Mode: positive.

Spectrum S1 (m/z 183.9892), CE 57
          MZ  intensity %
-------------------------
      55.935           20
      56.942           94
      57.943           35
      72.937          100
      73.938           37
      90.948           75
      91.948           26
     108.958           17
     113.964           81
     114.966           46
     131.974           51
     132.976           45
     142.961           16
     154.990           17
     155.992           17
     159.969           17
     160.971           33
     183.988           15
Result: Reads as inorganic or metal-containing ion. Confidence 0.80. Retention time: 207 s.

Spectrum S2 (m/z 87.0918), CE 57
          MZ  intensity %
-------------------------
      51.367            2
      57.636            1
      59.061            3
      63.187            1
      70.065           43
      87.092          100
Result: Tentatively Piperazine, C1CNCCN1 (C4H10N2, [M+H]+). Confidence 0.69. Retention time: 207 s.
Chance of each structure for C4H10N2 [M+H]+: 69% Piperazine, C1CNCCN1 | 4% pyrrolidin-3-amine, NC1CCNC1 | 27% other
Peaks: 59.061 = C2H7N2+ | 70.065 = C4H8N+ | 87.092 = precursor

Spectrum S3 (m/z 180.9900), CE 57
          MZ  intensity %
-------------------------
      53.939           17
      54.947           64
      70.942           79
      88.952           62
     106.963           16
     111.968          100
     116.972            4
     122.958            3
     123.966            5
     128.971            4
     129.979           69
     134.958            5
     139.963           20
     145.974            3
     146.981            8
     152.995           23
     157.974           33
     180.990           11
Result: Reads as inorganic or metal-containing ion. Confidence 0.80. Retention time: 208 s.

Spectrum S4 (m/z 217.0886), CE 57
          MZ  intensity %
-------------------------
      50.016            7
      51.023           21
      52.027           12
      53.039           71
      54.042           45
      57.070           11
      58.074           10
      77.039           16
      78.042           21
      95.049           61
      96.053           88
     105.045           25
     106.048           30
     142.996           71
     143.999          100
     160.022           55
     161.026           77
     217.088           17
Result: Likely magnesium adduct ion: MgC4H16N3O4Na+. Confidence 0.55. Retention time: 209 s.

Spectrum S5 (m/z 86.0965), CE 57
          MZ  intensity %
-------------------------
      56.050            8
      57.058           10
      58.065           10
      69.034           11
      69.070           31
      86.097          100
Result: Ion C5H12N+, likely [M+H]+ of C5H11N; structure open. Confidence 0.80. Retention time: 214 s.
Peaks: 56.050 = C3H6N+ | 58.065 = C3H8N+ | 69.070 = C5H9+ | 86.097 = precursor

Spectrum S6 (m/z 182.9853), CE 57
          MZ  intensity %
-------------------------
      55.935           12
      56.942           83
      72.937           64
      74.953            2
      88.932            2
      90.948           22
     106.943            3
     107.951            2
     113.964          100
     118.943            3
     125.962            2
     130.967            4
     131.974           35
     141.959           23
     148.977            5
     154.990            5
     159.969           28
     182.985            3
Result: Reads as inorganic or metal-containing ion. Confidence 0.80. Retention time: 214 s.

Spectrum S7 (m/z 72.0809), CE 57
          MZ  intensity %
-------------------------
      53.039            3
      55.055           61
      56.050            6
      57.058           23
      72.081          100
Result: Ion C4H10N+, likely [M+H]+ of C4H9N; structure open. Confidence 0.92. Retention time: 216 s.
Chance of each structure: 25% Pyrrolidine, C1CCNC1 as [M+H]+ | 5% 1-amino-2-methylpropan-2-ol, CC(C)(O)CN as [M+H-H2O]+ | 70% other
Peaks: 55.055 = C4H7+ | 56.050 = C3H6N+ | 72.081 = precursor

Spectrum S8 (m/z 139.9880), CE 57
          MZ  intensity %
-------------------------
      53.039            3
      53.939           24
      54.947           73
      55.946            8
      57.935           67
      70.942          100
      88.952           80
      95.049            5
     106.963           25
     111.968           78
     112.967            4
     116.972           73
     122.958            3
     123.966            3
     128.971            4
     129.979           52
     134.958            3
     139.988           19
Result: Reads as inorganic or metal-containing ion. Confidence 0.80. The spectrum may be mixed. Retention time: 216 s.

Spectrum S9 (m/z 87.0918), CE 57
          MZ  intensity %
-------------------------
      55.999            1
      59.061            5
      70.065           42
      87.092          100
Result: Ion C4H11N2+, likely [M+H]+ of C4H10N2; structure open. Confidence 0.85. Retention time: 218 s.
Peaks: 59.061 = C2H7N2+ | 70.065 = C4H8N+ | 87.092 = precursor

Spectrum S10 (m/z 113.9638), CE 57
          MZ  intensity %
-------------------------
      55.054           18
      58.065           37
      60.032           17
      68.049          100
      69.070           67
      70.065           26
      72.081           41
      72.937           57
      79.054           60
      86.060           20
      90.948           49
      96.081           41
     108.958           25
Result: Likely iron adduct ion: FeC2H4NO+. Confidence 0.97. Retention time: 220 s.

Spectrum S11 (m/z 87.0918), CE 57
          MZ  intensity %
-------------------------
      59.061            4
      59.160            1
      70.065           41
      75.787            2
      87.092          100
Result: Tentatively Piperazine, C1CNCCN1 (C4H10N2, [M+H]+). Confidence 0.69. Retention time: 223 s.
Chance of each structure for C4H10N2 [M+H]+: 69% Piperazine, C1CNCCN1 | 4% pyrrolidin-3-amine, NC1CCNC1 | 27% other
Peaks: 59.061 = C2H7N2+ | 70.065 = C4H8N+ | 87.092 = precursor

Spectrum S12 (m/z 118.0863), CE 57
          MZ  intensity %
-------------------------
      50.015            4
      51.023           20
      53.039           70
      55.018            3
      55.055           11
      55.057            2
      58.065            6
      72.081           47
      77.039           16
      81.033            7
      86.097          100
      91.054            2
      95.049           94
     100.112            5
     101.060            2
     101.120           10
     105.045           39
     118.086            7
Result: Composition C5H12NO2+; not identified further. The spectrum may be mixed. Retention time: 226 s.

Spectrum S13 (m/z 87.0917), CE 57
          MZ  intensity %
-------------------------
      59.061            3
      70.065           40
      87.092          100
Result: Tentatively Piperazine, C1CNCCN1 (C4H10N2, [M+H]+). Confidence 0.69. Retention time: 228 s.
Chance of each structure for C4H10N2 [M+H]+: 69% Piperazine, C1CNCCN1 | 4% pyrrolidin-3-amine, NC1CCNC1 | 27% other
Peaks: 59.061 = C2H7N2+ | 70.065 = C4H8N+ | 87.092 = precursor

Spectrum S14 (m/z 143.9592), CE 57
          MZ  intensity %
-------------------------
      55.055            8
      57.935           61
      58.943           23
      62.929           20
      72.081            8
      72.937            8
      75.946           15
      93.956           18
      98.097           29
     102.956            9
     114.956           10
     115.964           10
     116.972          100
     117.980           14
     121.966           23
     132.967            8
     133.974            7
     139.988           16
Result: Reads as inorganic or metal-containing ion. Confidence 0.80. Retention time: 228 s.

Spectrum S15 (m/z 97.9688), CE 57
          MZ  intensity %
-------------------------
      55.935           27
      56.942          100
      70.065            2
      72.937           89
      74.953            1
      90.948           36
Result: Reads as inorganic or metal-containing ion. Confidence 0.80. Retention time: 229 s.

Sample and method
Species named by the depositors: Eggerthella lenta
Acquired on: Thermo Q Exactive HF hybrid Orbitrap
This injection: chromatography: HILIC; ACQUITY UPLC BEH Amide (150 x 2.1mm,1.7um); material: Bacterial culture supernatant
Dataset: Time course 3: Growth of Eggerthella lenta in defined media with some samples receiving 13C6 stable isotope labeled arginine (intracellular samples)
